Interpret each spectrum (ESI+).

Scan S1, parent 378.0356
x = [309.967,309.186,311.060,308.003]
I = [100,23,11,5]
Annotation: Reads as inorganic or metal-containing ion. This scan alone may not settle the call. tR 2940 s. Energy setting: 35.

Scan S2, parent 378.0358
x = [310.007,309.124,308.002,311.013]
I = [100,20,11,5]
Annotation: Reads as inorganic or metal-containing ion. This scan alone may not settle the call. tR 2942 s. Energy setting: 35.

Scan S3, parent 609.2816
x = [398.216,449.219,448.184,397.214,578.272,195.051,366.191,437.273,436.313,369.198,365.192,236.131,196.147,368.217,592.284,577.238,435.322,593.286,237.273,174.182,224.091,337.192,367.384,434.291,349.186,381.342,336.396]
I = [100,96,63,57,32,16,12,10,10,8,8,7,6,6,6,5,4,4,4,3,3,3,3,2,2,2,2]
ann = ["C20H32NO7+","","","","","C6H11O7+","C19H28NO6+","","","C25H25N2O+","","","","","","","","","","","","","","","","",""]
Annotation: Tentatively Reserpine, COC(=O)C1C2CC3c4[nH]c5cc(OC)ccc5c4CCN3CC2CC(OC(=O)c2cc(OC)c(OC)c(OC)c2)C1OC (C33H40N2O9, [M+H]+). This scan alone may not settle the call. tR 2943 s. Energy setting: 35.
Possible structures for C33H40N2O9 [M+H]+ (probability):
Reserpine, COC(=O)C1C2CC3c4[nH]c5cc(OC)ccc5c4CCN3CC2CC(OC(=O)c2cc(OC)c(OC)c(OC)c2)C1OC, p=53%
Methoserpidine, COC(=O)C1C2CC3c4[nH]c5ccc(OC)cc5c4CCN3CC2CC(OC(=O)c2cc(OC)c(OC)c(OC)c2)C1OC, p=4%
other, p=43%

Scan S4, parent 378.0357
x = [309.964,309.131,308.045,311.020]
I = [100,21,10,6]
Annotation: Reads as inorganic or metal-containing ion. This scan alone may not settle the call. tR 2943 s. Energy setting: 35.

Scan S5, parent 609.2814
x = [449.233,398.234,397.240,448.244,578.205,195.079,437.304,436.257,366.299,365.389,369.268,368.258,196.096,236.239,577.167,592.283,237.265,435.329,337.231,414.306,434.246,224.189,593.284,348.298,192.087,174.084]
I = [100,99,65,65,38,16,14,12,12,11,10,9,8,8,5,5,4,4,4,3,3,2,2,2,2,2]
ann = ["C28H33O5+","C24H32NO4+","","","","C14H11O+","","","","","","C24H34NO2+","C10H14NO3+","C16H30N+","","","","","","","","","","","",""]
Annotation: Tentatively Reserpine, COC(=O)C1C2CC3c4[nH]c5cc(OC)ccc5c4CCN3CC2CC(OC(=O)c2cc(OC)c(OC)c(OC)c2)C1OC (C33H40N2O9, [M+H]+). This scan alone may not settle the call. tR 2945 s. Energy setting: 35.
Possible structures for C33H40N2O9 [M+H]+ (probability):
Reserpine, COC(=O)C1C2CC3c4[nH]c5cc(OC)ccc5c4CCN3CC2CC(OC(=O)c2cc(OC)c(OC)c(OC)c2)C1OC, p=58%
Methoserpidine, COC(=O)C1C2CC3c4[nH]c5ccc(OC)cc5c4CCN3CC2CC(OC(=O)c2cc(OC)c(OC)c(OC)c2)C1OC, p=18%
other, p=24%

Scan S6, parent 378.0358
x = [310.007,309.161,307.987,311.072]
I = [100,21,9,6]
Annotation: Reads as inorganic or metal-containing ion. This scan alone may not settle the call. tR 2945 s. Energy setting: 35.

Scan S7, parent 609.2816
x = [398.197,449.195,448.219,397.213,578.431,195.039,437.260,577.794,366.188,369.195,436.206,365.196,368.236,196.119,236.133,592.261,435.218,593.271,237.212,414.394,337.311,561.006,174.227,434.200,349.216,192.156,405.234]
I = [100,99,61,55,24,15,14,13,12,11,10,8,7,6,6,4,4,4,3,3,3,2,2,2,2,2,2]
ann = ["C23H28NO5+","","","","","C8H7N2O4+","C30H33N2O+","","","C25H25N2O+","","C20H29O6+","C27H30N+","C7H18NO5+","","","C27H31O5+","","","","","","","","","",""]
Annotation: Ion formula probably C33H41N2O9+. tR 2946 s. Energy setting: 35.
Possible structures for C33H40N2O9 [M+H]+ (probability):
Methoserpidine, COC(=O)C1C2CC3c4[nH]c5ccc(OC)cc5c4CCN3CC2CC(OC(=O)c2cc(OC)c(OC)c(OC)c2)C1OC, p=27%
Reserpine, COC(=O)C1C2CC3c4[nH]c5cc(OC)ccc5c4CCN3CC2CC(OC(=O)c2cc(OC)c(OC)c(OC)c2)C1OC, p=5%
other, p=68%

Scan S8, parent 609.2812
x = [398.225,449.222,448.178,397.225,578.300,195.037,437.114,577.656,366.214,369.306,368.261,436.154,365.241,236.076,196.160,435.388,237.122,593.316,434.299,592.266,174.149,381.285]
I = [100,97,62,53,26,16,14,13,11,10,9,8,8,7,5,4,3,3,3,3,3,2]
ann = ["","C30H29N2O2+","C26H26NO6+","","","","","","C16H32NO8+","","C24H34NO2+","","C20H33N2O4+","C8H14NO7+","","","","","","","",""]
Annotation: Tentatively Reserpine, COC(=O)C1C2CC3c4[nH]c5cc(OC)ccc5c4CCN3CC2CC(OC(=O)c2cc(OC)c(OC)c(OC)c2)C1OC (C33H40N2O9, [M+H]+). This scan alone may not settle the call. tR 2948 s. Energy setting: 35.
Possible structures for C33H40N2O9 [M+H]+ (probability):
Reserpine, COC(=O)C1C2CC3c4[nH]c5cc(OC)ccc5c4CCN3CC2CC(OC(=O)c2cc(OC)c(OC)c(OC)c2)C1OC, p=53%
Methoserpidine, COC(=O)C1C2CC3c4[nH]c5ccc(OC)cc5c4CCN3CC2CC(OC(=O)c2cc(OC)c(OC)c(OC)c2)C1OC, p=4%
other, p=43%

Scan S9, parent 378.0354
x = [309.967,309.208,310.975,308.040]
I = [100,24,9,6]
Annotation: Reads as inorganic or metal-containing ion. tR 2949 s. Energy setting: 35.

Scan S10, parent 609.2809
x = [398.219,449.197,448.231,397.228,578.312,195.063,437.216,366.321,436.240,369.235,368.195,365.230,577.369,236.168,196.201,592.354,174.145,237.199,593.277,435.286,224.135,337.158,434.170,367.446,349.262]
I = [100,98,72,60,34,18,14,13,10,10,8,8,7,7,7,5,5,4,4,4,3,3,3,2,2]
ann = ["C20H32NO7+","C27H29O6+","","C27H29N2O+","","C5H11N2O6+","C23H33O8+","","","","","","","","","","","","","","","","","",""]
Annotation: Tentatively Reserpine, COC(=O)C1C2CC3c4[nH]c5cc(OC)ccc5c4CCN3CC2CC(OC(=O)c2cc(OC)c(OC)c(OC)c2)C1OC (C33H40N2O9, [M+H]+). This scan alone may not settle the call. tR 2950 s. Energy setting: 35.
Possible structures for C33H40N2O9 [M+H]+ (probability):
Reserpine, COC(=O)C1C2CC3c4[nH]c5cc(OC)ccc5c4CCN3CC2CC(OC(=O)c2cc(OC)c(OC)c(OC)c2)C1OC, p=58%
Methoserpidine, COC(=O)C1C2CC3c4[nH]c5ccc(OC)cc5c4CCN3CC2CC(OC(=O)c2cc(OC)c(OC)c(OC)c2)C1OC, p=18%
other, p=24%

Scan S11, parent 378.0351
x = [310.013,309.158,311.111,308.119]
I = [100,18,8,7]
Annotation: Reads as inorganic or metal-containing ion. This scan alone may not settle the call. tR 2951 s. Energy setting: 35.

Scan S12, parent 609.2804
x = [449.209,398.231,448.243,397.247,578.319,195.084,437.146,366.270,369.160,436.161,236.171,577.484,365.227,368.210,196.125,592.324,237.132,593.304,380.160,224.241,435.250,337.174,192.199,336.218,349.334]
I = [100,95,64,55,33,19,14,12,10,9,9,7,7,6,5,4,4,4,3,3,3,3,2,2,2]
ann = ["","C24H32NO4+","","C24H33N2O3+","","","","","C24H21N2O2+","C21H26NO9+","","","","","","","","","","","","","","",""]
Annotation: Tentatively Reserpine, COC(=O)C1C2CC3c4[nH]c5cc(OC)ccc5c4CCN3CC2CC(OC(=O)c2cc(OC)c(OC)c(OC)c2)C1OC (C33H40N2O9, [M+H]+). This scan alone may not settle the call. tR 2952 s. Energy setting: 35.
Possible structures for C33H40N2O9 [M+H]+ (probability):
Reserpine, COC(=O)C1C2CC3c4[nH]c5cc(OC)ccc5c4CCN3CC2CC(OC(=O)c2cc(OC)c(OC)c(OC)c2)C1OC, p=52%
Methoserpidine, COC(=O)C1C2CC3c4[nH]c5ccc(OC)cc5c4CCN3CC2CC(OC(=O)c2cc(OC)c(OC)c(OC)c2)C1OC, p=9%
other, p=39%

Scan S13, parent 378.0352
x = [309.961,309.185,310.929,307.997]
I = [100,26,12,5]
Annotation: Reads as inorganic or metal-containing ion. tR 2953 s. Energy setting: 35.

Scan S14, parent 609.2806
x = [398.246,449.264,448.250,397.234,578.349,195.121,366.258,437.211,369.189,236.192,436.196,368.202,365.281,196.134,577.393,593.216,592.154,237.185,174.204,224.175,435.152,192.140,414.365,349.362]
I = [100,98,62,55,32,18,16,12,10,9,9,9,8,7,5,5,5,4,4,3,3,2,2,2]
ann = ["C28H32NO+","","","","","C8H19O5+","","","","","C22H30NO8+","C26H26NO+","","C11H18NO2+","","","","C15H25O2+","","","","","",""]
Annotation: Tentatively Reserpine, COC(=O)C1C2CC3c4[nH]c5cc(OC)ccc5c4CCN3CC2CC(OC(=O)c2cc(OC)c(OC)c(OC)c2)C1OC (C33H40N2O9, [M+H]+). This scan alone may not settle the call. tR 2954 s. Energy setting: 35.
Possible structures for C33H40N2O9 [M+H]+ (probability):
Reserpine, COC(=O)C1C2CC3c4[nH]c5cc(OC)ccc5c4CCN3CC2CC(OC(=O)c2cc(OC)c(OC)c(OC)c2)C1OC, p=52%
Methoserpidine, COC(=O)C1C2CC3c4[nH]c5ccc(OC)cc5c4CCN3CC2CC(OC(=O)c2cc(OC)c(OC)c(OC)c2)C1OC, p=12%
other, p=36%

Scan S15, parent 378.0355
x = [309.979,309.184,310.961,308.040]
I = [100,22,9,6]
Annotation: Reads as inorganic or metal-containing ion. This scan alone may not settle the call. tR 2955 s. Energy setting: 35.

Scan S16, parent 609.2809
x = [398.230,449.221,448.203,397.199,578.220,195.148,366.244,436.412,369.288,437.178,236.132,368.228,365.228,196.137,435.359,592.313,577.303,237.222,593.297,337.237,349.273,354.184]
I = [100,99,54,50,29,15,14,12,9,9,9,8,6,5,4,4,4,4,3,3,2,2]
ann = ["","","","","","C11H19N2O+","C24H32NO2+","","","C22H29O9+","","","","","","","","","","","",""]
Annotation: Tentatively Reserpine, COC(=O)C1C2CC3c4[nH]c5cc(OC)ccc5c4CCN3CC2CC(OC(=O)c2cc(OC)c(OC)c(OC)c2)C1OC (C33H40N2O9, [M+H]+). This scan alone may not settle the call. tR 2956 s. Energy setting: 35.
Possible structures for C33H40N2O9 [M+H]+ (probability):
Reserpine, COC(=O)C1C2CC3c4[nH]c5cc(OC)ccc5c4CCN3CC2CC(OC(=O)c2cc(OC)c(OC)c(OC)c2)C1OC, p=52%
Methoserpidine, COC(=O)C1C2CC3c4[nH]c5ccc(OC)cc5c4CCN3CC2CC(OC(=O)c2cc(OC)c(OC)c(OC)c2)C1OC, p=5%
other, p=43%

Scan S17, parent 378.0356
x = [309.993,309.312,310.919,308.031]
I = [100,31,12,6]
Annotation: Reads as inorganic or metal-containing ion. This scan alone may not settle the call. tR 2957 s. Energy setting: 35.

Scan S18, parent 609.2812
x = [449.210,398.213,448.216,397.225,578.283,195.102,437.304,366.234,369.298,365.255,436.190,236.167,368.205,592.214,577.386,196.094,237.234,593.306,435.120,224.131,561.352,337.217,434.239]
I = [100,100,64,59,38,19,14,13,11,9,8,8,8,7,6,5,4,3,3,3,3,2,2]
ann = ["","","","","","C11H15O3+","","","","","","","C19H30NO6+","","","","","","","","","",""]
Annotation: Tentatively Reserpine, COC(=O)C1C2CC3c4[nH]c5cc(OC)ccc5c4CCN3CC2CC(OC(=O)c2cc(OC)c(OC)c(OC)c2)C1OC (C33H40N2O9, [M+H]+). This scan alone may not settle the call. tR 2958 s. Energy setting: 35.
Possible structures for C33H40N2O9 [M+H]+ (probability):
Reserpine, COC(=O)C1C2CC3c4[nH]c5cc(OC)ccc5c4CCN3CC2CC(OC(=O)c2cc(OC)c(OC)c(OC)c2)C1OC, p=53%
Methoserpidine, COC(=O)C1C2CC3c4[nH]c5ccc(OC)cc5c4CCN3CC2CC(OC(=O)c2cc(OC)c(OC)c(OC)c2)C1OC, p=21%
other, p=26%

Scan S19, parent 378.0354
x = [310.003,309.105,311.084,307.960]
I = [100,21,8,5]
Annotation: Reads as inorganic or metal-containing ion. This scan alone may not settle the call. tR 2958 s. Energy setting: 35.

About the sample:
Listed for the study as a whole: Jatropha curcas, blank sample
Instrument: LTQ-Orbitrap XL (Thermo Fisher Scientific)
Sample metadata: dev stage: stage 3; isolate: KDRI2022_SE15_JC0003; organism: Jatropha curcas
Project: Comparison of fruit metabolites among developmental stages of Jatropha curcas
